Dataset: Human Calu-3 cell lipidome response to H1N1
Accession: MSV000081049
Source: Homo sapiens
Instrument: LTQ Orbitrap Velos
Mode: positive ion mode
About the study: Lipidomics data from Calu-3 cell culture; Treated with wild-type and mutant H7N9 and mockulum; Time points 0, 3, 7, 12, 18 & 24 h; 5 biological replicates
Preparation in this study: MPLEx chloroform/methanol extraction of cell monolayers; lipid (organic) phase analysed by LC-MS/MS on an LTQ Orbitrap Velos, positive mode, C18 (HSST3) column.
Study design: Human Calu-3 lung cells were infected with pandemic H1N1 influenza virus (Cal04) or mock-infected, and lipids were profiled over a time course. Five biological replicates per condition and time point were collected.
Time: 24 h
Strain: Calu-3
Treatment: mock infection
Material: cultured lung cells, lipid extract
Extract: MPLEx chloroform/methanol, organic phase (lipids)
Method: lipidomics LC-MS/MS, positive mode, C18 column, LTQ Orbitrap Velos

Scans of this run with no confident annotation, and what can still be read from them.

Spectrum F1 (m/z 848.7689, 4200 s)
# main peaks (over 15%)
831.7965; 603.5737 [C40H75O3+]; 577.5718; 575.5767 [C39H75O2+]; 549.5247 [C36H69O3+]
# other peaks (up to 15%)
551.5719
What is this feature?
Tentative composition C53H102NO6+.

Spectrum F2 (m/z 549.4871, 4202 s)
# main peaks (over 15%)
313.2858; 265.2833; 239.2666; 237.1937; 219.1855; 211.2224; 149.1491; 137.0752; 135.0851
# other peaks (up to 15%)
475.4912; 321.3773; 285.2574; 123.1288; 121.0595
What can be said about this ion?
Ion formula C35H65O4+; adduct and structure open. A better scan would help confirm this.

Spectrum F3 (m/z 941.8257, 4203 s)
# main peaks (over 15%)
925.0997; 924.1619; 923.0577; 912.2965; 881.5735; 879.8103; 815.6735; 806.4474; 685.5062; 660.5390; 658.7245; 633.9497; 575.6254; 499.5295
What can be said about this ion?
Tentative composition C59H109N2O6+. Another ion of the same compound would help confirm this.

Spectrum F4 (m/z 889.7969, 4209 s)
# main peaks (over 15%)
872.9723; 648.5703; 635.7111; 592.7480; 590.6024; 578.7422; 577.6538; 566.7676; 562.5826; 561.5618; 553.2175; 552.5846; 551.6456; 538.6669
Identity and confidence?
Tentative composition C55H105N2O6+. Another ion of the same compound would help confirm this.

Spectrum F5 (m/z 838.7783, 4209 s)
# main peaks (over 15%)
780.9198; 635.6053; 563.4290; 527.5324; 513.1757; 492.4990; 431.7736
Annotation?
Tentative composition C52H102NO6+. The selected precursor is its M+2 isotope peak.

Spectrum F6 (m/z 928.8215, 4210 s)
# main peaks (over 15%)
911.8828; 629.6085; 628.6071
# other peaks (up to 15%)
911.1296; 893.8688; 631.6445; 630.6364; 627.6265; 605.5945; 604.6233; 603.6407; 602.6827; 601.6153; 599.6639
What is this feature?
Tentative composition C59H108NO6+. The selected precursor is its M+2 isotope peak.

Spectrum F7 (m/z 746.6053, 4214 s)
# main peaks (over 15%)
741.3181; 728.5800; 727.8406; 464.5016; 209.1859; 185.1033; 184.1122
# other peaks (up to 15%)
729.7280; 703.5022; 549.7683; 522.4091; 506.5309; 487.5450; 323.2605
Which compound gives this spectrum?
Tentative composition C42H85NO7P+. A better scan would help confirm this.

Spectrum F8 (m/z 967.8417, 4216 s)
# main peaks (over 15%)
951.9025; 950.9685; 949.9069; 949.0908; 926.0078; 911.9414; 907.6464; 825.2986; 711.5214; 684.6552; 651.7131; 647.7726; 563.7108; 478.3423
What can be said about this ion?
Tentative composition C61H111N2O6+. Another ion of the same compound would help confirm this.

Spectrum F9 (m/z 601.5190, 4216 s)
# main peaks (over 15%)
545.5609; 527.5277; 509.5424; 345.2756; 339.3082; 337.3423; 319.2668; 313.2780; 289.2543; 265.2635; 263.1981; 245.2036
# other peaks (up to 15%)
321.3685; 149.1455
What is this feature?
Tentative composition C39H69O4+. A better scan would help confirm this.

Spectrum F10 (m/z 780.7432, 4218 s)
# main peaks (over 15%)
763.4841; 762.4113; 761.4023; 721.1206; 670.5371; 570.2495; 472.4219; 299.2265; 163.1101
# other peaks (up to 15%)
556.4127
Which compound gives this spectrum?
Tentative composition C49H98NO5+.

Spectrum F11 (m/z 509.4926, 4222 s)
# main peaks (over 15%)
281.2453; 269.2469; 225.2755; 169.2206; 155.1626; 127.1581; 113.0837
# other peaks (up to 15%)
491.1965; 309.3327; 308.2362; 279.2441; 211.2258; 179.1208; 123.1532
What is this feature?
Tentative composition C33H65O3+. A better scan would help confirm this.

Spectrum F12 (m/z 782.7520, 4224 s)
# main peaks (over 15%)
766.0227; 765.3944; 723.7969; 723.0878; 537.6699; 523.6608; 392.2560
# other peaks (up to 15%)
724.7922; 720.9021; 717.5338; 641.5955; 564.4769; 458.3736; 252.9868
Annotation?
Tentative composition C49H98NO5+. The selected precursor is its M+2 isotope peak.

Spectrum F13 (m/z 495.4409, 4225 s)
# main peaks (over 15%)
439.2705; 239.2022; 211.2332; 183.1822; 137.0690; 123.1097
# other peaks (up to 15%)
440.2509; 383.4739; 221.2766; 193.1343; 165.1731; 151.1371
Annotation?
Ion formula C31H59O4+; adduct and structure open. A better scan would help confirm this.

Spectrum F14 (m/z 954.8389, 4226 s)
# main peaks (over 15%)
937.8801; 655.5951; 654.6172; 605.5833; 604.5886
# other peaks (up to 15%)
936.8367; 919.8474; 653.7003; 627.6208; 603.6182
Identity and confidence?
Tentative composition C61H110NO6+. The selected precursor is its M+2 isotope peak.

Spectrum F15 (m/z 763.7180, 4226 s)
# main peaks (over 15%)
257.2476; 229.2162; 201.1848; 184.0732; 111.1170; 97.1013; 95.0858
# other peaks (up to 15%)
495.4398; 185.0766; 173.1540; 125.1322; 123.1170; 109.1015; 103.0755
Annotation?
Low-mass fragments fit 173.1540 C10H21O2+, 125.1322 C9H17+, 123.1170 C9H15+, 111.1170 C8H15+, 109.1015 C8H13+, 103.0755 C5H11O2+, 97.1013 C7H13+, 95.0858 C7H11+.

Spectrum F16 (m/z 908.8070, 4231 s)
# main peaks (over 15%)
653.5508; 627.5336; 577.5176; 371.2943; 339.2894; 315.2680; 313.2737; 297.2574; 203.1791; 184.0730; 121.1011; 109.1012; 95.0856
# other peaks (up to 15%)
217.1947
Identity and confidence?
Low-mass fragments fit 121.1011 C9H13+, 109.1012 C8H13+, 95.0856 C7H11+.

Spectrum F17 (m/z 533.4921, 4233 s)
# main peaks (over 15%)
533.4932 [C35H65O3+ (precursor)]; 111.1169 [C8H15+]; 109.1013 [C8H13+]; 97.1013 [C7H13+]; 95.0856 [C7H11+]
# other peaks (up to 15%)
191.1792 [C14H23+]; 151.1484 [C11H19+]; 149.1324 [C11H17+]; 137.1326 [C10H17+]; 135.1169 [C10H15+]; 125.1327 [C9H17+]; 123.1169 [C9H15+]; 121.1015 [C9H13+]; 93.0701 [C7H9+]
Identity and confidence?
Tentative composition C35H65O3+.

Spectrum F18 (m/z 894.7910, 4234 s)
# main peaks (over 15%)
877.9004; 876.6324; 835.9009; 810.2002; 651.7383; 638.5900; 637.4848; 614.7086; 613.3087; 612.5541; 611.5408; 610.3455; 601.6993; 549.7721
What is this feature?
Tentative composition C58H104NO5+.

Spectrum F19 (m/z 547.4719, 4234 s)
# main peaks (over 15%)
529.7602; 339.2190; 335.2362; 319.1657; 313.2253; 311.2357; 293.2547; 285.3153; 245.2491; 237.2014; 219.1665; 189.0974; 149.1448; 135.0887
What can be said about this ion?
Ion formula C35H63O4+; adduct and structure open. A better scan would help confirm this.

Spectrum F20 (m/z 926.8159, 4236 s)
# main peaks (over 15%)
909.8135 [C59H107NO5+•]; 653.5477 [C43H73O4+]; 627.5731 [C42H75O3+]; 625.5541 [C42H73O3+]; 605.5955; 603.6010
# other peaks (up to 15%)
891.9022; 655.5889; 629.5820; 599.6782; 579.5698 [C38H75O3+]; 577.5649; 287.2078
Which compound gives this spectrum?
Tentative composition C59H108NO6+.

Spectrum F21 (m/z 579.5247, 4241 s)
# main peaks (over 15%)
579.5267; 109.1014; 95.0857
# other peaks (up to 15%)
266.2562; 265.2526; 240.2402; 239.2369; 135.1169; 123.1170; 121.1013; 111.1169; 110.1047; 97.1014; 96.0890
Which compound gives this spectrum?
Low-mass fragments fit 135.1169 C10H15+, 123.1170 C9H15+, 121.1013 C9H13+, 111.1169 C8H15+, 109.1014 C8H13+, 97.1014 C7H13+, 95.0857 C7H11+. Tentative formulas, best first: C39H67N2O+ 0.11.

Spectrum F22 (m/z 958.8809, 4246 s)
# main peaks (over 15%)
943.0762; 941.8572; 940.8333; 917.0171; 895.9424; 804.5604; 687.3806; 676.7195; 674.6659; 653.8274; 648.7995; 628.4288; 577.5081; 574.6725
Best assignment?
Tentative composition C61H116NO6+.

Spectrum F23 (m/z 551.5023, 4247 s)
# main peaks (over 15%)
551.5030 [C35H67O4+ (precursor)]; 239.2367 [C16H31O+]; 123.1169 [C9H15+]; 109.1013 [C8H13+]; 97.1013 [C7H13+]; 95.0857 [C7H11+]
# other peaks (up to 15%)
221.2263 [C16H29+]; 211.2053; 165.1639 [C12H21+]; 151.1479 [C11H19+]; 137.1325 [C10H17+]; 125.1325 [C9H17+]; 121.1014; 111.1169 [C8H15+]
Best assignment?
Ion formula C35H67O4+; adduct and structure open.

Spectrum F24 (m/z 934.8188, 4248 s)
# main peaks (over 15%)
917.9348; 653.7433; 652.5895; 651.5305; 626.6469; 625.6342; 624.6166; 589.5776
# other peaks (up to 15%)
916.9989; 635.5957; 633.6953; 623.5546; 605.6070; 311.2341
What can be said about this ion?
Tentative composition C61H108NO5+. A better scan would help confirm this.

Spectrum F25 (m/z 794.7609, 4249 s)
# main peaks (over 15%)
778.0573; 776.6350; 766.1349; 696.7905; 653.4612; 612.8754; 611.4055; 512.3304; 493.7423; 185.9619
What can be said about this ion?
Tentative composition C50H100NO5+. A better scan would help confirm this.

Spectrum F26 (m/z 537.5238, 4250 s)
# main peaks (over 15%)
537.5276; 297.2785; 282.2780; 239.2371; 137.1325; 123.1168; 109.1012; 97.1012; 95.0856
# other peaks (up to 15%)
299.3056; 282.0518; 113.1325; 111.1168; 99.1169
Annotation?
Low-mass fragments fit 137.1325 C10H17+, 123.1168 C9H15+, 113.1325 C8H17+, 111.1168 C8H15+, 109.1012 C8H13+, 99.1169 C7H15+, 97.1012 C7H13+, 95.0856 C7H11+. Tentative formulas, best first: C35H69O3+ 0.34.

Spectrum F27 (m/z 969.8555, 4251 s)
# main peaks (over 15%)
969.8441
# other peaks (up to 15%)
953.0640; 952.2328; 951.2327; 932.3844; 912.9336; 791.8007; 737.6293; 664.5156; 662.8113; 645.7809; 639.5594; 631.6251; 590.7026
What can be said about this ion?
Tentative composition C61H113N2O6+. Another ion of the same compound would help confirm this.

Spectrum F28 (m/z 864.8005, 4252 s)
# main peaks (over 15%)
592.5359; 566.5211; 311.2365 [C22H31O+]; 293.2267 [C22H29+]
# other peaks (up to 15%)
591.5339 [C38H71O4+]; 578.5211; 565.5206 [C36H69O4+]; 537.5258 [C35H69O3+]; 283.2423 [C21H31+]; 269.2256 [C20H29+]; 227.1790 [C17H23+]; 213.1631 [C16H21+]; 109.1012 [C8H13+]; 95.0857 [C7H11+]
Annotation?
C54H106NO6+; most likely C54H102O6 as [M+NH4]+. No structure assigned.

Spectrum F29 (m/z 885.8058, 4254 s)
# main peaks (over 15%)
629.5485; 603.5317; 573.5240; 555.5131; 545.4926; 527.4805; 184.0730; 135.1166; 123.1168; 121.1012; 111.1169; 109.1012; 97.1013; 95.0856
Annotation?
Low-mass fragments fit 135.1166 C10H15+, 123.1168 C9H15+, 121.1012 C9H13+, 111.1169 C8H15+, 109.1012 C8H13+, 97.1013 C7H13+, 95.0856 C7H11+.
